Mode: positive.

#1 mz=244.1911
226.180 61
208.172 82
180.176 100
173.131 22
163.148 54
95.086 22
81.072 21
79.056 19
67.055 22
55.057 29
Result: The ion is C13H26NO3+. This scan alone may not settle the call. It comes off at 1172 s.

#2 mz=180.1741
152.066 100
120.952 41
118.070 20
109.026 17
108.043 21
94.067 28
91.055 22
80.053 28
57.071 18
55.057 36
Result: Tentative composition C12H22N+. Some main peaks are unassigned, so the spectrum may be mixed. It comes off at 1170 s.

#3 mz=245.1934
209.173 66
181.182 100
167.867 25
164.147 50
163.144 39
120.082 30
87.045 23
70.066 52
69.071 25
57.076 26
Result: Tentative composition C13H26NO3+. The selected precursor is its M+1 isotope peak. It comes off at 1169 s.

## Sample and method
Source given for the study: vinegar
Mass spectrometer: Agilent 5977B,  TripleTOF5600
Material: commercial vinegar
Title: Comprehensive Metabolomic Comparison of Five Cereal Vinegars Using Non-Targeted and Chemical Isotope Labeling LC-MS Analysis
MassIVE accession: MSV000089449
